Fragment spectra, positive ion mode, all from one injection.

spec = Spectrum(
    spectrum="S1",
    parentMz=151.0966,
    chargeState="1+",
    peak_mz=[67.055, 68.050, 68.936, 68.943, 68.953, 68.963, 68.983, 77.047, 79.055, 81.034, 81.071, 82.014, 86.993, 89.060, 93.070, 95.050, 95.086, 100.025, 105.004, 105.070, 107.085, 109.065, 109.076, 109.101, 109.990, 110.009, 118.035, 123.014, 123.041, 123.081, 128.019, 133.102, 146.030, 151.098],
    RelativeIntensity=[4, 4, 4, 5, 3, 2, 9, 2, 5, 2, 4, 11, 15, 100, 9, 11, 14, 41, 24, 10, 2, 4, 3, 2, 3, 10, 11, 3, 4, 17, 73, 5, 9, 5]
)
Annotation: Likely Triethylene glycol, OCCOCCOCCO (C6H14O4, [M+H]+). Some main peaks are unassigned, so the spectrum may be mixed. It comes off at 301 s.

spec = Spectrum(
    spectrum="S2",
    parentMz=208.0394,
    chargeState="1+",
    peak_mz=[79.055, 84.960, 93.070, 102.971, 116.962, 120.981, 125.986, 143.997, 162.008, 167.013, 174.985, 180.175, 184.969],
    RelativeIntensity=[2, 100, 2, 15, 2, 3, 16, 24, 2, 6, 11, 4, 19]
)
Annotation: Probably not a sample metabolite as such: calcium adduct ion, CaC7H10N3O2+. It comes off at 293 s.

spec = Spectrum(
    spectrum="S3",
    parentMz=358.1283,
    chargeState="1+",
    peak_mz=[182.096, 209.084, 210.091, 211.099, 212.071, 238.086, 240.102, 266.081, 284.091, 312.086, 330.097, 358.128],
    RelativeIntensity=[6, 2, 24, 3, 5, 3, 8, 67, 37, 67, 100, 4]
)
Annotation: Likely formula C19H19NO6 ([M+H]+, ion C19H20NO6+). It comes off at 304 s.

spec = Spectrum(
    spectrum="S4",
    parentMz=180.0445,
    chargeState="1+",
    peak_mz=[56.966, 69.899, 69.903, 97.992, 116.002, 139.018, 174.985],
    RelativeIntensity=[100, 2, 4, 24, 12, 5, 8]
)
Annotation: Probably not a sample metabolite as such: calcium adduct ion, CaC6H10N3O+. It comes off at 300 s.

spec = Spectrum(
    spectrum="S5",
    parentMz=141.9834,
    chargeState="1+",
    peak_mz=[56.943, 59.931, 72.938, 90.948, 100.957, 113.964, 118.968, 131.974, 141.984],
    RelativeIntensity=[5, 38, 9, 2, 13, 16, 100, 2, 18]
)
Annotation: Reads as inorganic or metal-containing ion. It comes off at 302 s.

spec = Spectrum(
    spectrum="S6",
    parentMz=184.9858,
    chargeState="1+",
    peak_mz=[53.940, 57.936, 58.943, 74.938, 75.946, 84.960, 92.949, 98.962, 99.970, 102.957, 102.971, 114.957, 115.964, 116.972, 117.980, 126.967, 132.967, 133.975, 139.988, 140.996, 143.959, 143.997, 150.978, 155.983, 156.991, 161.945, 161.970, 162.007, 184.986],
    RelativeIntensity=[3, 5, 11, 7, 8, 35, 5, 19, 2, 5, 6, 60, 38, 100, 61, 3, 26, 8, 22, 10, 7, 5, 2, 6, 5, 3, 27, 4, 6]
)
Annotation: Reads as inorganic or metal-containing ion. It comes off at 302 s.

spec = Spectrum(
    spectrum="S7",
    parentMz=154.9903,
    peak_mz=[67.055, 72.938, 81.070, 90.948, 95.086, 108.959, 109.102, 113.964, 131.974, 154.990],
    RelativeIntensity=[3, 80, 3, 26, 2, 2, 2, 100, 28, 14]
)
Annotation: Reads as inorganic or metal-containing ion. It comes off at 300 s.

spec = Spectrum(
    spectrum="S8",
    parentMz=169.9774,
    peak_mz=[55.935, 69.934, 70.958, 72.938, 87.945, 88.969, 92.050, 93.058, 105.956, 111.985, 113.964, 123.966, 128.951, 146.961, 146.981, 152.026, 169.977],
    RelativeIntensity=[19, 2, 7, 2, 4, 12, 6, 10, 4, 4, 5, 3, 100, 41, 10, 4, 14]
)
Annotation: Reads as inorganic or metal-containing ion. It comes off at 298 s.

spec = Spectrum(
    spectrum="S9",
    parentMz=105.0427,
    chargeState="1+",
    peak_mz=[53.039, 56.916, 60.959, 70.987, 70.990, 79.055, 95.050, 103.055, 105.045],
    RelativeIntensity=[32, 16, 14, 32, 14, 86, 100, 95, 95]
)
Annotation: No confident match or formula. It comes off at 290 s.

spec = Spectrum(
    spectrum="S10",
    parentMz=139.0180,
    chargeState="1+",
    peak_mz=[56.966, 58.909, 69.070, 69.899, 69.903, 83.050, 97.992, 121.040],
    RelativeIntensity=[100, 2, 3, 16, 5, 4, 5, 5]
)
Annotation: Probably not a sample metabolite as such: calcium adduct ion, CaC4H7N2O+. This scan alone may not settle the call. It comes off at 289 s.

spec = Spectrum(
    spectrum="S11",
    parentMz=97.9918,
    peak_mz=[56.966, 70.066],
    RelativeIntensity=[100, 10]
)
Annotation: Reads as inorganic or metal-containing ion. It comes off at 297 s.

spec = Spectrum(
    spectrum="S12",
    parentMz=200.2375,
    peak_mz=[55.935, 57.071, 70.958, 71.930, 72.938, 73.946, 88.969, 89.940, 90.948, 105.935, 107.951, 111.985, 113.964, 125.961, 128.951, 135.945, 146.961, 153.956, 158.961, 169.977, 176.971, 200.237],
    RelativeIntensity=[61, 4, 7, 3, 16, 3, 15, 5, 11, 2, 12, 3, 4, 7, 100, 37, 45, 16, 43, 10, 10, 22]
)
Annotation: Tentative composition C13H30N+. The call may need more than this one scan. Some main peaks are unassigned, so the spectrum may be mixed. It comes off at 303 s.

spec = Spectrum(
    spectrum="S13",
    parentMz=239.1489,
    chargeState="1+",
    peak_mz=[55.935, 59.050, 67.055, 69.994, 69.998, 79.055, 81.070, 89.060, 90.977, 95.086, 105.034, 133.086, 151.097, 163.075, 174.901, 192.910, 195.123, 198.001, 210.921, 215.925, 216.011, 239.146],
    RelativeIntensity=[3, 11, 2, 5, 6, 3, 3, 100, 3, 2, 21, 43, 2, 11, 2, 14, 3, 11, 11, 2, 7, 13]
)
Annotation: [M+H]+ of C10H22O6; a weak lead is pentaethylene glycol, OCCOCCOCCOCCOCCO or something close to it. It comes off at 296 s.
Peaks:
  133.086 C6H13O3+
  105.034 C7H5O+
  89.060 C4H9O2+
  59.050 C3H7O+
Structure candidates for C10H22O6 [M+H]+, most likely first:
  pentaethylene glycol, OCCOCCOCCOCCOCCO, p=46%
  something else, p=54%

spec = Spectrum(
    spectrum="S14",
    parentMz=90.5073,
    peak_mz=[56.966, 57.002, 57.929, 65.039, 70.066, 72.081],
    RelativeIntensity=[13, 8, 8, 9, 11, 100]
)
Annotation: Not annotated. It comes off at 289 s.

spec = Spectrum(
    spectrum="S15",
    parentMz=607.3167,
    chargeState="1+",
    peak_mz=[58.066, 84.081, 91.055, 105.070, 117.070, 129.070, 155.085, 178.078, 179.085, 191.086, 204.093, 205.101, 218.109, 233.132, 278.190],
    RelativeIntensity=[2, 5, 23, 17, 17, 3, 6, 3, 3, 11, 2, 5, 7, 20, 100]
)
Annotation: Small ions: 155.085 C12H11+, 117.070 C9H9+, 105.070 C8H9+, 91.055 C7H7+, 84.081 C5H10N+. It comes off at 291 s.

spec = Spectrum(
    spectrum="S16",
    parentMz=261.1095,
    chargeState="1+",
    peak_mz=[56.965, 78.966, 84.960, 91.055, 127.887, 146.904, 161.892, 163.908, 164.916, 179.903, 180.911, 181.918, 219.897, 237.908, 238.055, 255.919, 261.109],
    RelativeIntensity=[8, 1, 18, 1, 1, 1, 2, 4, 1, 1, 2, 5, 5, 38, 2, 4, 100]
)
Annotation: Reads as inorganic or metal-containing ion. It comes off at 295 s.

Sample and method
MS platform: Q Exactive
Run type: standard
Method: polar C18, positive mode, Q Exactive
Project: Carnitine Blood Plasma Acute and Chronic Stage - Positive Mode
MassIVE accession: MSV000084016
